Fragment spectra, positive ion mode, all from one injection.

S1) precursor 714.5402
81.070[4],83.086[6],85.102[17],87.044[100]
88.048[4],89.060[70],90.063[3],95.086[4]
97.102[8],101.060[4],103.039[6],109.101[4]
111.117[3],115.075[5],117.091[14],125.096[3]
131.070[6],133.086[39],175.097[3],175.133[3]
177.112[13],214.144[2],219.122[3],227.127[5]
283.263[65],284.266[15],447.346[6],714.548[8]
By mass alone: 117.091 C6H13O2+, 97.102 C7H13+, 89.060 C4H9O2+, 87.044 C4H7O2+, 85.102 C6H13+. Elutes at 5.9 min.

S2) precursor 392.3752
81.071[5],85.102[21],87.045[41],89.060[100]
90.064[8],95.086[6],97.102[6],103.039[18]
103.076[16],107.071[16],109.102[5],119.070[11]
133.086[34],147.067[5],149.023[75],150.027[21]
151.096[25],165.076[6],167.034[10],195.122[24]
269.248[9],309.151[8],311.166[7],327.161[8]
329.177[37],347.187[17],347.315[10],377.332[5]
By mass alone: 103.076 C5H11O2+, 103.039 C4H7O3+, 89.060 C4H9O2+, 87.045 C4H7O2+, 85.102 C6H13+. Elutes at 5.9 min.

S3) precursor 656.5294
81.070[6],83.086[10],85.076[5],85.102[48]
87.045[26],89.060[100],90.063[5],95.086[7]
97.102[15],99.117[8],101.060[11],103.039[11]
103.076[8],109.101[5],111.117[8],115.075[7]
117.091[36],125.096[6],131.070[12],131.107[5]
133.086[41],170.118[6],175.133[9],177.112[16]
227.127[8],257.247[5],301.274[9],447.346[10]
Peaks explained: 131.070 C6H11O3+, 117.091 C6H13O2+, 101.060 C5H9O2+, 97.102 C7H13+, 87.045 C4H7O2+, 85.102 C6H13+. [M+NH4]+ of C34H70O10; a weak lead is CCCCCCCCCCCCCCCCOCCOCCOCCOCCOCCOCCOCCOCCOCCO or something close to it. Elutes at 5.9 min.

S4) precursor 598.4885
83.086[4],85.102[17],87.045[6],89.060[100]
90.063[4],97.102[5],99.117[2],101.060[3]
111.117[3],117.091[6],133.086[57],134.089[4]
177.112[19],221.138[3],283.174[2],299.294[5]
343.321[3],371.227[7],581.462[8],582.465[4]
Peaks explained: 581.462 C31H65O9+, 371.227 C16H35O9+, 117.091 C6H13O2+, 97.102 C7H13+, 87.045 C4H7O2+, 85.102 C6H13+. [M+NH4]+ of C31H64O9; a weak lead is CCCCCCCCCCCCCCCOCCOCCOCCOCCOCCOCCOCCOCCO or something close to it. Elutes at 5.9 min.
Possible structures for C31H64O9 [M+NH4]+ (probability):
CCCCCCCCCCCCCCCOCCOCCOCCOCCOCCOCCOCCOCCO: 0.68
not listed: 0.32

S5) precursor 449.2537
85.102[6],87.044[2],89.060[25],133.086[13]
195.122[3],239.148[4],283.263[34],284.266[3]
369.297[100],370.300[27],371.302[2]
Mass differences fit SO3 to 369.297. Fragments: 369.297 C20H42NaO4+, 283.263 C18H35O2+. [M+Na]+ of C20H42O7S; probably 2-[2-(2-tetradecoxyethoxy)ethoxy]ethyl hydrogen sulfate, CCCCCCCCCCCCCCOCCOCCOCCOS(=O)(=O)O or a near isomer. Elutes at 5.9 min.
Possible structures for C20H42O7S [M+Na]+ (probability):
2-[2-(2-tetradecoxyethoxy)ethoxy]ethyl hydrogen sulfate, CCCCCCCCCCCCCCOCCOCCOCCOS(=O)(=O)O: 0.75
not listed: 0.25

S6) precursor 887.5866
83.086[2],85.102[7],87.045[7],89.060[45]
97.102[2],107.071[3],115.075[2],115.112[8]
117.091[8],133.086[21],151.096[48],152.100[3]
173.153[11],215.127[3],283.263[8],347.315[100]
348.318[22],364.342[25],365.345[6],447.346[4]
By mass alone: 117.091 C6H13O2+, 115.112 C7H15O+, 89.060 C4H9O2+, 87.045 C4H7O2+, 85.102 C6H13+. Elutes at 5.9 min.

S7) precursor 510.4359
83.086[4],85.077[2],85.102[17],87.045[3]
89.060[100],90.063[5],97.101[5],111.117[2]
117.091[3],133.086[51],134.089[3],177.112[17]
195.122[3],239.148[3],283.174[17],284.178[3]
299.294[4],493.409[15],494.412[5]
Fragment formulas: 493.409 C27H57O7+, 283.174 C12H27O7+, 97.101 C7H13+, 85.102 C6H13+. [M+NH4]+ of C27H56O7; a weak lead is CCCCCCCCCCCCCCCOCCOCCOCCOCCOCCOCCO or something close to it. Likely class: Organooxygen compounds. Elutes at 5.9 min.
Possible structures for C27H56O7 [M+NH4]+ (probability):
CCCCCCCCCCCCCCCOCCOCCOCCOCCOCCOCCO: 0.51
not listed: 0.49

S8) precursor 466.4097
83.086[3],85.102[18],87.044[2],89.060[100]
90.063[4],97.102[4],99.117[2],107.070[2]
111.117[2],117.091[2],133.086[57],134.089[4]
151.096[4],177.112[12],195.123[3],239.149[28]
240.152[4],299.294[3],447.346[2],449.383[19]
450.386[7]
Mass differences fit NH3 to 449.383. Main product ions: 449.383 C25H53O6+, 239.149 C10H23O6+. [M+NH4]+ of C25H52O6; a weak lead is CCCCCCCCCCCCCCCOCCOCCOCCOCCOCCO or something close to it. Likely class: Organooxygen compounds. Elutes at 5.9 min.
Possible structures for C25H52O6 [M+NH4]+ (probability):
CCCCCCCCCCCCCCCOCCOCCOCCOCCOCCO: 0.54
not listed: 0.46

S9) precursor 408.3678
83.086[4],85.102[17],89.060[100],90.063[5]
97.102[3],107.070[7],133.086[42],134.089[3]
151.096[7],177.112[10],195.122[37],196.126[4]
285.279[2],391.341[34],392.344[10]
Assigned ions: 391.341 C22H47O5+, 195.122 C8H19O5+, 107.070 C4H11O3+, 85.102 C6H13+. [M+NH4]+ of C22H46O5; a weak lead is 2-[2-[2-(2-tetradecoxyethoxy)ethoxy]ethoxy]ethanol, CCCCCCCCCCCCCCOCCOCCOCCOCCO or something close to it. Elutes at 5.9 min.
Possible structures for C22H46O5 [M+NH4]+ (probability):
2-[2-[2-(2-tetradecoxyethoxy)ethoxy]ethoxy]ethanol, CCCCCCCCCCCCCCOCCOCCOCCOCCO: 0.69
not listed: 0.31

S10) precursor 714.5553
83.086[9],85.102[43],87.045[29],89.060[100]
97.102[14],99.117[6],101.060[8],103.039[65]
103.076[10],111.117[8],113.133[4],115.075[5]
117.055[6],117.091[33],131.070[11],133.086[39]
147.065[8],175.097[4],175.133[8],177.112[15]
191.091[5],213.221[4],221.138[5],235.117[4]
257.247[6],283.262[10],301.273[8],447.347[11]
By mass alone: 117.091 C6H13O2+, 103.039 C4H7O3+, 89.060 C4H9O2+, 87.045 C4H7O2+, 85.102 C6H13+. Elutes at 5.9 min.

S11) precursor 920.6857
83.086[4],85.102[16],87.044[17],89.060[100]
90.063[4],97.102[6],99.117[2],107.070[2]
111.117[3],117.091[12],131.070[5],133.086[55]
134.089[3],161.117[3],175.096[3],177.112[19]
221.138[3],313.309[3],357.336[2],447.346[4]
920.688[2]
Main product ions: 177.112 C8H17O4+, 89.060 C4H9O2+. [M+NH4]+ of C46H94O16; a weak lead is CCCCCCCCCCCCCCCCOCCOCCOCCOCCOCCOCCOCCOCCOCCOCCOCCOCCOCCOCCOCCO or something close to it. Elutes at 5.9 min.
Possible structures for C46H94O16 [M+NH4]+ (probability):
CCCCCCCCCCCCCCCCOCCOCCOCCOCCOCCOCCOCCOCCOCCOCCOCCOCCOCCOCCOCCO: 0.37
not listed: 0.63

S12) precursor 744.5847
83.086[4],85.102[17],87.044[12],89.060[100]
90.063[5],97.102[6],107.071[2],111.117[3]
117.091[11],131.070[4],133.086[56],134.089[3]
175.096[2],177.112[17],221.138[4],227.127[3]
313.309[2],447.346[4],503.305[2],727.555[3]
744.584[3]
Fragments: 177.112 C8H17O4+, 89.060 C4H9O2+. [M+NH4]+ of C38H78O12; a weak lead is CCCCCCCCCCCCCCCCOCCOCCOCCOCCOCCOCCOCCOCCOCCOCCOCCO or something close to it. Likely class: Organooxygen compounds. Elutes at 5.9 min.
Possible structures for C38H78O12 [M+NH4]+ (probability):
CCCCCCCCCCCCCCCCOCCOCCOCCOCCOCCOCCOCCOCCOCCOCCOCCO: 0.62
not listed: 0.38

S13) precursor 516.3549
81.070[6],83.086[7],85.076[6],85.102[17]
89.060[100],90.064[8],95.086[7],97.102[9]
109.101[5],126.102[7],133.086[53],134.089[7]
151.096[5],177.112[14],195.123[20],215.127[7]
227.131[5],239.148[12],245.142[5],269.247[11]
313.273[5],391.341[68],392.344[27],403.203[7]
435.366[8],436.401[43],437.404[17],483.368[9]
Tentative composition C24H54NO8S+. This spectrum alone may not be enough to confirm it. Elutes at 6.0 min.

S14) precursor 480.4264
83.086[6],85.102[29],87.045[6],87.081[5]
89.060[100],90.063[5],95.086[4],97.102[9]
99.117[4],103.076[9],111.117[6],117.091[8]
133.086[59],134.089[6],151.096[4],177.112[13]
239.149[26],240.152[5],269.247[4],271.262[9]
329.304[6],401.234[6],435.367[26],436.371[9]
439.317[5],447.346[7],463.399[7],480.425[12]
Main product ions: 435.367 C24H51O6+, 239.149 C10H23O6+, 117.091 C6H13O2+, 103.076 C5H11O2+, 97.102 C7H13+, 85.102 C6H13+. [M+NH4]+ of C26H54O6; a weak lead is 2-[2-[2-[2-(2-hexadecoxyethoxy)ethoxy]ethoxy]ethoxy]ethanol, CCCCCCCCCCCCCCCCOCCOCCOCCOCCOCCO or something close to it. Elutes at 6.0 min.
Possible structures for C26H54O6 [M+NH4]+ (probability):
2-[2-[2-[2-(2-hexadecoxyethoxy)ethoxy]ethoxy]ethoxy]ethanol, CCCCCCCCCCCCCCCCOCCOCCOCCOCCOCCO: 0.57
not listed: 0.43

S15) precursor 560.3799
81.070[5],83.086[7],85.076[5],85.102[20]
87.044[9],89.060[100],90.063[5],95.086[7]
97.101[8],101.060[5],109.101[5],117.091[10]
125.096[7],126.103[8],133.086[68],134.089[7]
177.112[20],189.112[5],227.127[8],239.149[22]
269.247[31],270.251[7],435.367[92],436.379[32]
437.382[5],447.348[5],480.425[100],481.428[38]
Tentative composition C29H54NO9+. This spectrum alone may not be enough to confirm it. Elutes at 6.0 min.

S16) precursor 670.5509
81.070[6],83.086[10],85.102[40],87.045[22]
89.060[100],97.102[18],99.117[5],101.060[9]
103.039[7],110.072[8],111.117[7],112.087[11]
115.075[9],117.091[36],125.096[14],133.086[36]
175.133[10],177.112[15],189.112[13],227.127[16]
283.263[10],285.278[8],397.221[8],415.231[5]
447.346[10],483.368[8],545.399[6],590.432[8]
By mass alone: 117.091 C6H13O2+, 97.102 C7H13+, 89.060 C4H9O2+, 87.045 C4H7O2+, 85.102 C6H13+. Elutes at 6.0 min.

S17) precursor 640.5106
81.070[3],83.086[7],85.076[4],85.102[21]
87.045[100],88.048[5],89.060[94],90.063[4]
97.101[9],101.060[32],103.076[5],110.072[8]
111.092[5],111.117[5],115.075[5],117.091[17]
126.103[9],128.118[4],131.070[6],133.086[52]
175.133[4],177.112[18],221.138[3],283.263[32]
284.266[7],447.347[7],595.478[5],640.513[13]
By mass alone: 117.091 C6H13O2+, 101.060 C5H9O2+, 89.060 C4H9O2+, 87.045 C4H7O2+, 85.102 C6H13+. Elutes at 6.0 min.

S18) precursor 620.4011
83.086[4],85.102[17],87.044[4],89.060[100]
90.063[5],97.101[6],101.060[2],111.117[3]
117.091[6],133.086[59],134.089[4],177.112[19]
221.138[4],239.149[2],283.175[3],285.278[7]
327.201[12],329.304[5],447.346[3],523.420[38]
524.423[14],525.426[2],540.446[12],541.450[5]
Mass differences fit SO3 to 540.446. Peaks explained: 523.420 C28H59O8+, 285.278 C18H37O2+, 177.112 C8H17O4+, 117.091 C6H13O2+, 89.060 C4H9O2+, 85.102 C6H13+. [M+NH4]+ of C28H58O11S; probably CCCCCCCCCCCCCCOCCOCCOCCOCCOCCOCCOCCOS(=O)(=O)O or a near isomer. Likely class: Organic sulfuric acids and derivatives. Elutes at 6.0 min.
Possible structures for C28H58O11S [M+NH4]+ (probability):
CCCCCCCCCCCCCCOCCOCCOCCOCCOCCOCCOCCOS(=O)(=O)O: 0.71
not listed: 0.29

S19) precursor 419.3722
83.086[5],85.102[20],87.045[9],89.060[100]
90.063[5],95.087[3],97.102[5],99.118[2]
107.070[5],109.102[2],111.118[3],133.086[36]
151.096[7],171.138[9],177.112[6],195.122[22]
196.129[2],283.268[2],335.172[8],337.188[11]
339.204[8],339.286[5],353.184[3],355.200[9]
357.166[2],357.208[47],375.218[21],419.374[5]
Assigned ions: 195.122 C8H19O5+, 171.138 C10H19O2+, 85.102 C6H13+. [M+H]+ of C24H50O5; a weak lead is 2-[2-[2-(2-hexadecoxyethoxy)ethoxy]ethoxy]ethanol, CCCCCCCCCCCCCCCCOCCOCCOCCOCCO or something close to it. Likely class: Organooxygen compounds. Elutes at 6.0 min.
Possible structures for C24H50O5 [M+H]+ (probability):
2-[2-[2-(2-hexadecoxyethoxy)ethoxy]ethoxy]ethanol, CCCCCCCCCCCCCCCCOCCOCCOCCOCCO: 0.38
not listed: 0.62

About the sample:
Listed for the study as a whole: Homo sapiens, environmental samples
Instrument: Orbitrap (Q-Exactive)
Study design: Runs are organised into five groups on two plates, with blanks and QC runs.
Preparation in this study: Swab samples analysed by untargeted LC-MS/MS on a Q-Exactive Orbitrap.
Run details: material: swab
